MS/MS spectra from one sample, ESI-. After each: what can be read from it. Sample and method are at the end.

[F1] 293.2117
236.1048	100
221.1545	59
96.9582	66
Ion formula C18H29O3-; adduct and structure open. A better scan would help confirm this. The spectrum may be mixed. RT = 2.2 min Energy setting: 21.5.

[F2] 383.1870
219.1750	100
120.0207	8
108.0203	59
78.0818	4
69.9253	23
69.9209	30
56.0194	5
Best ion formula, uncertain: C23H27O5-. RT = 2.2 min Energy setting: 21.5.

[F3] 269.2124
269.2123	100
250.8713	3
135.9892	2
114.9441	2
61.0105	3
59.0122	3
Best ion formula, uncertain: C16H29O3-. A better scan would help confirm this. RT = 2.2 min Energy setting: 21.5.

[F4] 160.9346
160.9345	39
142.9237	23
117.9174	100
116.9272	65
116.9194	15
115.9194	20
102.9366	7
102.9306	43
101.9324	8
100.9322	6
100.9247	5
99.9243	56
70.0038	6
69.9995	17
Reads as inorganic or metal-containing ion. Estimated probability 0.80. The spectrum may be mixed. RT = 2.2 min Energy setting: 21.5.

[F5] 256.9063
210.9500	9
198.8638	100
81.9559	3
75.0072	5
Reads as inorganic or metal-containing ion. Estimated probability 0.65. RT = 2.3 min Energy setting: 21.5.

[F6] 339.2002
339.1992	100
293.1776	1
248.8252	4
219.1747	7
Best ion formula, uncertain: C19H31O3S-. A better scan would help confirm this. Estimated probability 0.80. RT = 2.3 min Energy setting: 21.5.
Assigned peaks: 339.1992 = precursor; 219.1747 = C15H23O-

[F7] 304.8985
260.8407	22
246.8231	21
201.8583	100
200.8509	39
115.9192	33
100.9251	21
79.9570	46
Reads as inorganic or metal-containing ion. Estimated probability 0.80. The spectrum may be mixed. RT = 2.3 min Energy setting: 21.5.

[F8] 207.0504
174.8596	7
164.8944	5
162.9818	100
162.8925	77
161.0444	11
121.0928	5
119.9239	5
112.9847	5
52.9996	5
Reads as inorganic or metal-containing ion. Estimated probability 0.80. The spectrum may be mixed. RT = 2.3 min Energy setting: 21.5.

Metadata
Species: Solanum lycopersicum
Mass spectrometer: Thermo Q Exactive Plus Orbitrap
Study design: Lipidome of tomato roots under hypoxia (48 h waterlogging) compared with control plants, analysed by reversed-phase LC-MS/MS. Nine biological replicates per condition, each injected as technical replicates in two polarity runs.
Strain: Moneymaker
Material: roots
Method: C30 reversed phase, negative mode
Treatment: control (no waterlogging)
Extract: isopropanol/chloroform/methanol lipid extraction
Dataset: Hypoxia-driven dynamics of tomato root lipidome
